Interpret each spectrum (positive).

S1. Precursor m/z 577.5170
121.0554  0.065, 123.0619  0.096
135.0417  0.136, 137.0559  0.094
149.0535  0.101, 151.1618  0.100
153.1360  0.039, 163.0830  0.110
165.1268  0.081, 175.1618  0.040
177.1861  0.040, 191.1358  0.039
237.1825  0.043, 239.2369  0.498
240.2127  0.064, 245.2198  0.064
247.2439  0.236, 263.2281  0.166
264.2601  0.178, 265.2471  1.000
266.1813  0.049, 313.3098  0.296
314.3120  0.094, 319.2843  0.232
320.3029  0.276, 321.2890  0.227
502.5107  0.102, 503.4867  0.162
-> Composition C37H69O4+; not identified further. A better scan would help confirm this. Observed at 27.7 min.

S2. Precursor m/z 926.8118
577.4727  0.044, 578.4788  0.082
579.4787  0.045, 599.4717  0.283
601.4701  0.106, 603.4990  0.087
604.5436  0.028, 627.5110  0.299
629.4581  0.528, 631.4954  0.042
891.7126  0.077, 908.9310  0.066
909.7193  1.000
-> Composition C59H108NO6+; not identified further. A better scan would help confirm this. Much of the strong signal is not assigned to this ion. Observed at 27.7 min.

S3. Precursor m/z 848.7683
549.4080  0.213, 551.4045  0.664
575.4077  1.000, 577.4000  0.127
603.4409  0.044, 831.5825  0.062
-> Composition C53H102NO6+; not identified further. A better scan would help confirm this. Much of the strong signal is not assigned to this ion. Observed at 27.7 min.

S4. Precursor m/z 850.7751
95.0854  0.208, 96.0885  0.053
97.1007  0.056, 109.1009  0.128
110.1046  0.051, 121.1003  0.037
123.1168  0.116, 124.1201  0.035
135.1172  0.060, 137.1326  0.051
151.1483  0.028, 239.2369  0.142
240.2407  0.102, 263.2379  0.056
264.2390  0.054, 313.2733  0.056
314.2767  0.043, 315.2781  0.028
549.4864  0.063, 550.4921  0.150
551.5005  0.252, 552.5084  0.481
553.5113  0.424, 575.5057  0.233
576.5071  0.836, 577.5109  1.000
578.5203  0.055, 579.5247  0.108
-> Composition C53H102NO6+; not identified further. What was isolated is the M+2 isotope of that ion. Observed at 27.7 min.

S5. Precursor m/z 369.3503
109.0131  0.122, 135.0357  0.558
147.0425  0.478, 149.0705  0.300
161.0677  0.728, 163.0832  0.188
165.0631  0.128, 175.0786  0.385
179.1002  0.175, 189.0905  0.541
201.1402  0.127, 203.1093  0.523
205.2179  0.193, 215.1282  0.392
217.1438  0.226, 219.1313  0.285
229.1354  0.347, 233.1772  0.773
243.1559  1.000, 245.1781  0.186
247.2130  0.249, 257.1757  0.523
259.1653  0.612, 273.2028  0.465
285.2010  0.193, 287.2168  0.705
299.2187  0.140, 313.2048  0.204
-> Composition C27H45+; not identified further. A better scan would help confirm this. Much of the strong signal is not assigned to this ion. Observed at 27.8 min.

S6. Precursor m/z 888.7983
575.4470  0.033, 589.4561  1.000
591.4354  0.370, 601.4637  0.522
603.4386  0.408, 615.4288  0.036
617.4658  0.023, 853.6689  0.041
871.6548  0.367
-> Tentative composition C56H106NO6+. A better scan would help confirm this. Much of the strong signal is not assigned to this ion. Observed at 27.8 min.

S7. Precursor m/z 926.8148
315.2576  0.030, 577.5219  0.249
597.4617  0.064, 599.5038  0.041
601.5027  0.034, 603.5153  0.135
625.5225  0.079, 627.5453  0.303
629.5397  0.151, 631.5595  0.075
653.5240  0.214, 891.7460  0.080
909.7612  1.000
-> Composition C59H108NO6+; not identified further. Much of the strong signal is not assigned to this ion. Observed at 27.8 min.

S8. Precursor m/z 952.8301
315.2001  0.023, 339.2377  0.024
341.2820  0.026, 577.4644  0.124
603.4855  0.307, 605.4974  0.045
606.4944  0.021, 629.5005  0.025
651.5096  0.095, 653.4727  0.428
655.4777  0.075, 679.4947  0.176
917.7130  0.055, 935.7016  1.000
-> Composition C61H110NO6+; not identified further. A better scan would help confirm this. Much of the strong signal is not assigned to this ion. Observed at 27.9 min.

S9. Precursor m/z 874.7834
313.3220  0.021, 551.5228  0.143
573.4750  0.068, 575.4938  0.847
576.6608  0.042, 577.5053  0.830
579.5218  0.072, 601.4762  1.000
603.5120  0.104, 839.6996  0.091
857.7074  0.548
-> Composition C55H104NO6+; not identified further. Observed at 27.9 min.

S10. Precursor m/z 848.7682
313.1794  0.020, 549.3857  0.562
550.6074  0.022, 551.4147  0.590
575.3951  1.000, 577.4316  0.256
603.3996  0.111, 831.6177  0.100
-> Composition C53H102NO6+; not identified further. A better scan would help confirm this. Much of the strong signal is not assigned to this ion. Observed at 27.9 min.

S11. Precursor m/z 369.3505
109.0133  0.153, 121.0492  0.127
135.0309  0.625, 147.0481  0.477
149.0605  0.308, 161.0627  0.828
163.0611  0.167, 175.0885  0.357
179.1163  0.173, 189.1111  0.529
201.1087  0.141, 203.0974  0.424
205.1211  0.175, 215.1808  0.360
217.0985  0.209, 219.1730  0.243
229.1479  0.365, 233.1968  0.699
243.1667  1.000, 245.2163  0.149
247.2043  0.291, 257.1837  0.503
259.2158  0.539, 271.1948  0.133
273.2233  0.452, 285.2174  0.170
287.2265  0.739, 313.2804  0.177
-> Composition C27H45+; not identified further. A better scan would help confirm this. Much of the strong signal is not assigned to this ion. Observed at 27.9 min.

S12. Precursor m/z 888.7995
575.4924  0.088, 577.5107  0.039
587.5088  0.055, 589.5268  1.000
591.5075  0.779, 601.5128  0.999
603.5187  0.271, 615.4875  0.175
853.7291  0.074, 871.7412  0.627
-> Tentative composition C56H106NO6+. A better scan would help confirm this. Much of the strong signal is not assigned to this ion. Observed at 27.9 min.

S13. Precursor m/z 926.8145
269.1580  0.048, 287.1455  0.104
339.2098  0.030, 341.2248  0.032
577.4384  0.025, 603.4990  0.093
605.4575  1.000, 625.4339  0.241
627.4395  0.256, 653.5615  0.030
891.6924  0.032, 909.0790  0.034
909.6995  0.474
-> Tentative composition C59H108NO6+. Much of the strong signal is not assigned to this ion. Observed at 28.0 min.

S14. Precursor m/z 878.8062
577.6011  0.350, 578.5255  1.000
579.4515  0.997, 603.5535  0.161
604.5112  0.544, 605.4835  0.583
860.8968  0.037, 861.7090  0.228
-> Tentative composition C55H106NO6+. What was isolated is the M+2 isotope of that ion. Observed at 28.0 min.

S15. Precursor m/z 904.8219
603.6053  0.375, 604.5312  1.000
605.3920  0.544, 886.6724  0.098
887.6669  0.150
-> Composition C57H108NO6+; not identified further. What was isolated is the M+2 isotope of that ion. Observed at 28.0 min.

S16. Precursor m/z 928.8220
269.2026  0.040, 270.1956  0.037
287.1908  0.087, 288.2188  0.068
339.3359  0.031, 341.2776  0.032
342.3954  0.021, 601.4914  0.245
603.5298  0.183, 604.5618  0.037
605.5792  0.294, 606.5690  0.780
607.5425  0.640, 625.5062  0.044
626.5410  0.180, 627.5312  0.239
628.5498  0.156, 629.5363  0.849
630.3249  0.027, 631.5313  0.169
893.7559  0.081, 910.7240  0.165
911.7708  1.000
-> Tentative composition C59H108NO6+. What was isolated is the M+2 isotope of that ion. Observed at 28.0 min.

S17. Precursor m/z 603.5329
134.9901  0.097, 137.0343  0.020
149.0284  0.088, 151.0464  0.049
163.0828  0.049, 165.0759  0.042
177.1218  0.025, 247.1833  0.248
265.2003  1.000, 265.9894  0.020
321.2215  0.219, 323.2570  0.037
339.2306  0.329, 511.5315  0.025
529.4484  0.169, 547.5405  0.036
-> Tentative composition C39H71O4+. A better scan would help confirm this. Much of the strong signal is not assigned to this ion. Observed at 28.1 min.

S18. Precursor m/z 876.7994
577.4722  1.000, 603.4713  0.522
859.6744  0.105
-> Composition C55H106NO6+; not identified further. Likely class: Glycerolipids. A better scan would help confirm this. Observed at 28.1 min.
Assigned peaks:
577.4722 C35H63NO5+•

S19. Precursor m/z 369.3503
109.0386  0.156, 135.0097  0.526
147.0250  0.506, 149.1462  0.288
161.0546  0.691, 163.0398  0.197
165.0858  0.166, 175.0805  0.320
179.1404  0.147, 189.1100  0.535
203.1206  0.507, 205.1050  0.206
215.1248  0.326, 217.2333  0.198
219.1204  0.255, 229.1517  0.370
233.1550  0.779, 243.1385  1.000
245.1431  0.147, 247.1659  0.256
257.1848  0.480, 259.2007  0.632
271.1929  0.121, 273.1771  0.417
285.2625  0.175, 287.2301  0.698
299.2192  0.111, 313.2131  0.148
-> Composition C27H45+; not identified further. A better scan would help confirm this. Much of the strong signal is not assigned to this ion. Observed at 28.1 min.

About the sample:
Source: Homo sapiens
Mass spectrometer: LTQ Velos ETD
Method: LC-MS/MS lipidomics positive mode
Clinical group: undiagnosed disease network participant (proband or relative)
Material: blood plasma
Project: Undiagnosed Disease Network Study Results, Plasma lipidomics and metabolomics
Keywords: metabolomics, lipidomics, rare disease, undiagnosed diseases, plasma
